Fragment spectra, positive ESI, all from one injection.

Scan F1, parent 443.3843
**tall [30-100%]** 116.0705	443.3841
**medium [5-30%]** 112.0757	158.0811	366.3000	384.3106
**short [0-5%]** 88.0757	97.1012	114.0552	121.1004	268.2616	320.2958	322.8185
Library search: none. Formula candidates: C25H51N2O4+ (score 0.85, explains 80%). The first would be C25H50N2O4 as [M+H]+. If C25H51N2O4+: assigned ions: 384.3106 C22H42NO4+, 366.3000 C22H40NO3+, 158.0811 C7H12NO3+, 116.0705 C5H10NO2+, 112.0757 C6H10NO+, 88.0757 C4H10NO+. Neutral losses: C3H9N to 384.3106. Eluted at 4.6 min.

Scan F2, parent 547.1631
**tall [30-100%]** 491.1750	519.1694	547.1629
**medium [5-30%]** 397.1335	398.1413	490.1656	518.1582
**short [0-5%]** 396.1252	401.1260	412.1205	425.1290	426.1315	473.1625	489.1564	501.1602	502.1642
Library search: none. Formula candidates: C21H32NaO15+ (score 0.34, explains 89%). Neutral losses: CO to 519.1694. Eluted at 5.1 min.

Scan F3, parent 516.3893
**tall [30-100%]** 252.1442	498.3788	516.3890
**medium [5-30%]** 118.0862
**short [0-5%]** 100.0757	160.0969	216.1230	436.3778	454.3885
Tentatively LDGCC 18:1, CCCCCCCCC=CCCCCCCCC(=O)OCC(O)COC(OCC[N+](C)(C)C)C(=O)[O-] or a related isomer (C28H53NO7, [M+H]+). (p = 0.70). Eluted at 5.2 min.
Peak assignments: 516.3890 = precursor; 498.3788 = C28H52NO6+ (H2O lost); 454.3885 = C27H52NO4+ (CH2O3 lost); 252.1442 = C10H22NO6+; 118.0862 = C5H12NO2+
Candidates for C28H53NO7 [M+H]+, with the chance of each: 0.28 LDGCC 18:1, CCCCCCCCC=CCCCCCCCC(=O)OCC(O)COC(OCC[N+](C)(C)C)C(=O)[O-]; 0.72 not listed

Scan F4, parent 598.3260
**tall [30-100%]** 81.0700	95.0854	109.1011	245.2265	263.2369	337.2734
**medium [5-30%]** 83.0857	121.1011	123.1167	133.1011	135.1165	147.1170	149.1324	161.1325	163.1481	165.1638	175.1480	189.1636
Tentatively the lipid SQMG 18:2 (C27H48O11S, [M+NH4]+). (p = 0.57). Eluted at 4.7 min.
Peak assignments: 337.2734 = C21H37O3+; 263.2369 = C18H31O+; 245.2265 = C18H29+; 189.1636 = C14H21+; 175.1480 = C13H19+; 165.1638 = C12H21+; 163.1481 = C12H19+; 161.1325 = C12H17+; 149.1324 = C11H17+; 147.1170 = C11H15+; 135.1165 = C10H15+; 133.1011 = C10H13+; 123.1167 = C9H15+; 121.1011 = C9H13+; 109.1011 = C8H13+; 95.0854 = C7H11+; 83.0857 = C6H11+; 81.0700 = C6H9+

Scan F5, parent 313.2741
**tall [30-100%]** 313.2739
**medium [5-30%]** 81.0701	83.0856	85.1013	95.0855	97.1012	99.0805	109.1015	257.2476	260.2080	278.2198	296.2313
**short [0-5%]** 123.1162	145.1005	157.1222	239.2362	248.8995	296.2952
Tentatively the lipid MG 16:0 (C19H38O4, [M+H-H2O]+). (p = 0.70). Eluted at 5.2 min.
Peak assignments: 313.2739 = precursor; 257.2476 = C16H33O2+ (C3H4O lost); 239.2362 = C16H31O+ (C3H6O2 lost); 157.1222 = C9H17O2+ (C10H20O lost); 145.1005 = C11H13+ (C8H24O3 lost); 123.1162 = C9H15+ (C10H22O3 lost); 109.1015 = C8H13+; 99.0805 = C6H11O+; 97.1012 = C7H13+; 95.0855 = C7H11+; 85.1013 = C6H13+; 83.0856 = C6H11+; 81.0701 = C6H9+

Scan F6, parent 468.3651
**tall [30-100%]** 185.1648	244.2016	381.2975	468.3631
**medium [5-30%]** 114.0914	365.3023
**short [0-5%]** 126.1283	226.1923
Ion formula probably C25H51NNaO5+. A better scan would help confirm this. (p = 0.68). Eluted at 5.2 min.
Peak assignments: 468.3631 = precursor; 381.2975 = C21H42NaO4+ (C4H9NO lost); 365.3023 = C21H42NaO3+ (C4H9NO2 lost); 114.0914 = C6H12NO+

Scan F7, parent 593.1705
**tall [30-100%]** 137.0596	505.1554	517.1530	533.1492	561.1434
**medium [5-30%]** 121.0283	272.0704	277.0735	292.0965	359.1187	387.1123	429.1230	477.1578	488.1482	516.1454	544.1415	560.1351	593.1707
Ion formula probably C37H25N2O6+. (p = 0.56). Eluted at 4.7 min.
Peak assignments: 593.1707 = precursor; 561.1434 = C36H21N2O5+ (CH4O lost); 560.1351 = C36H20N2O5+•; 544.1415 = C36H20N2O4+•; 533.1492 = C35H21N2O4+ (C2H4O2 lost); 517.1530 = C35H21N2O3+ (C2H4O3 lost); 516.1454 = C32H22NO6+ (C5H3N lost); 505.1554 = C34H21N2O3+ (C3H4O3 lost); 488.1482 = C31H22NO5+ (C6H3NO lost); 477.1578 = C33H21N2O2+ (C4H4O4 lost); 429.1230 = C28H17N2O3+ (C9H8O3 lost); 387.1123 = C26H15N2O2+; 359.1187 = C25H15N2O+; 292.0965 = C18H14NO3+; 277.0735 = C17H11NO3+•; 272.0704 = C18H10NO2+; 137.0596 = C8H9O2+; 121.0283 = C7H5O2+

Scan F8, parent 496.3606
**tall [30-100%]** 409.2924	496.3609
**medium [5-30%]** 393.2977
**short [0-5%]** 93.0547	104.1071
Ion formula probably C26H51NNaO6+. A better scan would help confirm this. (p = 0.71). Eluted at 5.3 min.
Peak assignments: 496.3609 = precursor; 409.2924 = C22H42NaO5+ (C4H9NO lost); 393.2977 = C22H42NaO4+ (C4H9NO2 lost)

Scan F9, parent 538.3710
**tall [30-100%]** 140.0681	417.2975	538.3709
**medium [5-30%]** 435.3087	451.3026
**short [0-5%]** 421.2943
Ion formula probably C28H53NNaO7+. A better scan would help confirm this. (p = 0.75). Eluted at 5.3 min.
Peak assignments: 538.3709 = precursor; 451.3026 = C24H44NaO6+ (C4H9NO lost); 417.2975 = C24H42NaO4+ (C4H11NO3 lost); 140.0681 = C5H11NNaO2+

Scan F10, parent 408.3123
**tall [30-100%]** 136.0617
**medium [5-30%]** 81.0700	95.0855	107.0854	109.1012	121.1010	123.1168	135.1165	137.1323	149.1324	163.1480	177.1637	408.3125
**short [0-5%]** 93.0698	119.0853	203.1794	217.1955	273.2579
Ion C25H38N5+, likely [M+H]+ of C25H37N5; structure open. (p = 0.87). Eluted at 4.7 min.
Peak assignments: 408.3125 = precursor; 177.1637 = C13H21+; 163.1480 = C12H19+; 149.1324 = C11H17+; 137.1323 = C10H17+; 136.0617 = C5H6N5+; 135.1165 = C10H15+; 123.1168 = C9H15+; 121.1010 = C9H13+; 109.1012 = C8H13+; 107.0854 = C8H11+; 95.0855 = C7H11+; 93.0698 = C7H9+; 81.0700 = C6H9+
Candidates for C25H37N5 [M+H]+, with the chance of each: 0.07 C=C1CCC2C(C)(C)CCCC2(C)C1CCC(C)=CCn1cnc2ncnc(N)c21 (in silico); 0.05 CC(C)=CCCC(C)=CCCC(C)=CCCC(C)=CCn1cnc2ncnc(N)c21; 0.04 CC(=CCn1cnc2ncnc(N)c21)CCC1(C)C(C)CCC2(C)C(C)=CCCC21 (in silico); 0.03 CC(=CCn1cnc2ncnc(N)c21)CCC1(C)C2=CCCC(C)(C)C2CCC1C (in silico); 0.81 not listed

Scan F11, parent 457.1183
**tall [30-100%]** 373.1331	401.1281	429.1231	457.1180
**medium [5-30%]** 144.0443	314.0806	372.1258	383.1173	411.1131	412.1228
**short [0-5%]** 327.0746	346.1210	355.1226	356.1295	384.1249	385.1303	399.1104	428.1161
Ion C29H17N2O4+, likely [M+H]+ of C29H16N2O4; structure open. (p = 0.81). Eluted at 4.6 min.
Peak assignments: 457.1180 = precursor; 429.1231 = C28H17N2O3+ (CO lost); 411.1131 = C28H15N2O2+ (CH2O2 lost); 401.1281 = C27H17N2O2+ (C2O2 lost); 383.1173 = C27H15N2O+ (C2H2O3 lost); 373.1331 = C26H17N2O+ (C3O3 lost); 372.1258 = C26H16N2O+•; 314.0806 = C20H12NO3+ (C9H5NO lost); 144.0443 = C9H6NO+

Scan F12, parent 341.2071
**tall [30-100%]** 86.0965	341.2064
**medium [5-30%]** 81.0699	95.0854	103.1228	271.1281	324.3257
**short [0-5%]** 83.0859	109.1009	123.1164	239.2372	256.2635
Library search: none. Formula candidates: C17H29N2O5+ (score 0.76, explains 71%). The first would be C17H28N2O5 as [M+H]+. If C17H29N2O5+: fragment formulas: 271.1281 C12H19N2O5+, 109.1009 C8H13+, 103.1228 C5H15N2+, 95.0854 C7H11+, 86.0965 C5H12N+, 81.0699 C6H9+. Eluted at 4.9 min.

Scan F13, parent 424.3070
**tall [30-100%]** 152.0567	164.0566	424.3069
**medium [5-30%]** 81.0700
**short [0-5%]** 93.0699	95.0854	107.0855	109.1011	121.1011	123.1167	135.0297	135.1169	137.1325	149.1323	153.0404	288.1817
Ion formula probably C25H38N5O+. (p = 0.54). Eluted at 5.1 min.
Peak assignments: 424.3069 = precursor; 164.0566 = C6H6N5O+; 152.0567 = C5H6N5O+; 95.0854 = C7H11+; 81.0700 = C6H9+
Candidates for C25H37N5O [M+H]+, with the chance of each: 0.17 C=C1CCCC2C1(C)CCC(C)C2(C)CCC1(C)CCn2cnc3ncnc(c32)N1O; 0.06 C=C1CCC2C(C)(C)CCCC2(C)C1CCC(C)=CCn1c(=O)[nH]c2ncnc(N)c21 (in silico); 0.77 not listed

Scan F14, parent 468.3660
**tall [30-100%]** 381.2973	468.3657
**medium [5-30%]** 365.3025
Ion formula probably C25H51NNaO5+. A better scan would help confirm this. (p = 0.70). Eluted at 5.1 min.
Peak assignments: 468.3657 = precursor; 381.2973 = C21H42NaO4+ (C4H9NO lost); 365.3025 = C21H42NaO3+ (C4H9NO2 lost)

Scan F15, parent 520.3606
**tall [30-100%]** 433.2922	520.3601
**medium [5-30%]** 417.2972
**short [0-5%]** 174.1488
Ion formula probably C28H51NNaO6+. A better scan would help confirm this. (p = 0.82). Eluted at 4.9 min.
Peak assignments: 520.3601 = precursor; 433.2922 = C24H42NaO5+ (C4H9NO lost); 417.2972 = C24H42NaO4+ (C4H9NO2 lost)

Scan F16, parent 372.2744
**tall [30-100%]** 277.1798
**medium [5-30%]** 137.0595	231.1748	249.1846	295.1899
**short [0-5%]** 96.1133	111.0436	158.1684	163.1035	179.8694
Ion formula probably C20H38NO5+. (p = 0.62). Eluted at 4.6 min.
Peak assignments: 295.1899 = C17H27O4+ (C3H11NO lost); 277.1798 = C17H25O3+ (C3H13NO2 lost); 137.0595 = C8H9O2+

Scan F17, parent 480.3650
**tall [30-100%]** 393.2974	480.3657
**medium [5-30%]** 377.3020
Ion formula probably C26H51NNaO5+. A better scan would help confirm this. (p = 0.69). Eluted at 5.2 min.
Peak assignments: 480.3657 = precursor; 393.2974 = C22H42NaO4+ (C4H9NO lost); 377.3020 = C22H42NaO3+ (C4H9NO2 lost)

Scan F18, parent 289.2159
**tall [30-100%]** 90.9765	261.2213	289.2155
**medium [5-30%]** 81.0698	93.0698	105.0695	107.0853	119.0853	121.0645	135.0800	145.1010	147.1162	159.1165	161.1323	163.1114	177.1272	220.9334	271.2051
The ion is C19H29O2+. (p = 1.00). Eluted at 4.9 min.
Peak assignments: 289.2155 = precursor; 271.2051 = C19H27O+ (H2O lost); 261.2213 = C18H29O+ (CO lost); 177.1272 = C12H17O+ (C7H12O lost); 163.1114 = C11H15O+ (C8H14O lost); 161.1323 = C12H17+ (C7H12O2 lost); 159.1165 = C12H15+ (C7H14O2 lost); 147.1162 = C11H15+ (C8H14O2 lost); 145.1010 = C11H13+ (C8H16O2 lost); 135.0800 = C9H11O+ (C10H18O lost); 121.0645 = C8H9O+ (C11H20O lost); 119.0853 = C9H11+ (C10H18O2 lost); 107.0853 = C8H11+ (C11H18O2 lost); 105.0695 = C8H9+ (C11H20O2 lost); 93.0698 = C7H9+ (C12H20O2 lost); 81.0698 = C6H9+

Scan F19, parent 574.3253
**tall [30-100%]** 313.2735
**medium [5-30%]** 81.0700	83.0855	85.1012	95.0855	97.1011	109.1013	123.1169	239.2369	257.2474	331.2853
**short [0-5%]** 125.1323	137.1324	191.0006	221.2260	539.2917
Tentatively the lipid SQMG 16:0 (C25H48O11S, [M+NH4]+). (p = 0.59). Eluted at 4.8 min.
Peak assignments: 331.2853 = C19H39O4+; 313.2735 = C19H37O3+; 257.2474 = C16H33O2+; 239.2369 = C16H31O+; 123.1169 = C9H15+; 109.1013 = C8H13+; 97.1011 = C7H13+; 95.0855 = C7H11+; 85.1012 = C6H13+; 83.0855 = C6H11+; 81.0700 = C6H9+

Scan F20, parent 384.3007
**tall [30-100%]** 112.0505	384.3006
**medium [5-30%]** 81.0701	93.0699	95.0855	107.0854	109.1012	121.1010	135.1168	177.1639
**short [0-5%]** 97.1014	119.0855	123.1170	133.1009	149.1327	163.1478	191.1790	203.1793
Ion C24H38N3O+, likely [M+H]+ of C24H37N3O; structure open. (p = 0.71). Eluted at 4.8 min.
Peak assignments: 384.3006 = precursor; 177.1639 = C13H21+; 163.1478 = C12H19+; 149.1327 = C11H17+; 135.1168 = C10H15+; 133.1009 = C10H13+; 123.1170 = C9H15+; 121.1010 = C9H13+; 112.0505 = C4H6N3O+; 109.1012 = C8H13+; 107.0854 = C8H11+; 95.0855 = C7H11+; 93.0699 = C7H9+; 81.0701 = C6H9+

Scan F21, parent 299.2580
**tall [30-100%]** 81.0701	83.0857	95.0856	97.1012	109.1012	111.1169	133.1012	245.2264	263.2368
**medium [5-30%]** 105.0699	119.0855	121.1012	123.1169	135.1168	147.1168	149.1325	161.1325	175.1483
Ion C18H35O3+, likely [M+H]+ of C18H34O3; structure open. (p = 0.80). Eluted at 5.2 min.
Peak assignments: 263.2368 = C18H31O+ (2 H2O lost); 245.2264 = C18H29+ (3 H2O lost); 161.1325 = C12H17+ (C6H18O3 lost); 149.1325 = C11H17+ (C7H18O3 lost); 147.1168 = C11H15+ (C7H20O3 lost); 135.1168 = C10H15+ (C8H20O3 lost); 133.1012 = C10H13+ (C8H22O3 lost); 123.1169 = C9H15+ (C9H20O3 lost); 121.1012 = C9H13+ (C9H22O3 lost); 119.0855 = C9H11+ (C9H24O3 lost); 111.1169 = C8H15+ (C10H20O3 lost); 109.1012 = C8H13+ (C10H22O3 lost); 105.0699 = C8H9+ (C10H26O3 lost); 97.1012 = C7H13+; 95.0856 = C7H11+; 83.0857 = C6H11+; 81.0701 = C6H9+
Candidates for C18H34O3 [M+H]+, with the chance of each: 0.15 FA 18:1+1O, CCCCCCCCC1OC1CCCCCCCC(=O)O; 0.05 10-Oxooctadecanoic acid, CCCCCCCCC(=O)CCCCCCCCC(=O)O; 0.04 12-Oxooctadecanoic acid, CCCCCCC(=O)CCCCCCCCCCC(=O)O; 0.76 not listed

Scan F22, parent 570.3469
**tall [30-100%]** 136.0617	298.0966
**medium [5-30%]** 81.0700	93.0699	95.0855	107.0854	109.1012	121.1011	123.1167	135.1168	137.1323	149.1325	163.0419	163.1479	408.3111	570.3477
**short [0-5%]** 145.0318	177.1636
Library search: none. No confident formula. Small ions: 163.1479 C12H19+, 149.1325 C11H17+, 137.1323 C10H17+, 136.0617 C5H6N5+, 135.1168 C10H15+, 123.1167 C9H15+, 121.1011 C9H13+, 109.1012 C8H13+, 107.0854 C8H11+, 95.0855 C7H11+, 93.0699 C7H9+, 81.0700 C6H9+. Possible markers: 136.0617 (protonated adenine). Eluted at 4.8 min.

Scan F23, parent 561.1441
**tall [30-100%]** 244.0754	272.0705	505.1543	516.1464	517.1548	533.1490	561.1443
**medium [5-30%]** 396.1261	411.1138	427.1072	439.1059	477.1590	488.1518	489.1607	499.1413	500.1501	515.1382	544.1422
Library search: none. Formula candidates: C36H21N2O5+ (score 0.26, explains 100%). Neutral losses: CO to 533.1490, CO2 to 517.1548, CH2O2 to 515.1382. Eluted at 4.8 min.

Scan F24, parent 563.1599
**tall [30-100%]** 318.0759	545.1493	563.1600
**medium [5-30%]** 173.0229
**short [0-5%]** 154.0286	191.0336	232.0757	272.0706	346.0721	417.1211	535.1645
Ion formula probably C36H23N2O5+. (p = 0.57). Eluted at 5.0 min.
Peak assignments: 563.1600 = precursor; 545.1493 = C36H21N2O4+ (H2O lost); 318.0759 = C19H12NO4+; 232.0757 = C16H10NO+; 191.0336 = C10H7O4+

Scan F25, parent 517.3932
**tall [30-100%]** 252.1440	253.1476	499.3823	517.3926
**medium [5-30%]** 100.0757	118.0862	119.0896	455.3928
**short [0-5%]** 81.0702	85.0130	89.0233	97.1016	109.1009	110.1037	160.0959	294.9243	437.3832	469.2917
Ion formula probably C28H54NO7+. The selected precursor is its M+1 isotope peak. Eluted at 5.3 min.

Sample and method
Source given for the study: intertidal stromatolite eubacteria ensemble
Instrument: Q Exactive
Preparation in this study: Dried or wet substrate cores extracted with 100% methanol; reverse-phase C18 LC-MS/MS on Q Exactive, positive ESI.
Sample metadata: setting: Middle of pool; extract: methanol (100%); method: C18 reverse phase, positive ESI, Q Exactive; core depth: middle; material: stromatolite substrate core; time: day 2
Study: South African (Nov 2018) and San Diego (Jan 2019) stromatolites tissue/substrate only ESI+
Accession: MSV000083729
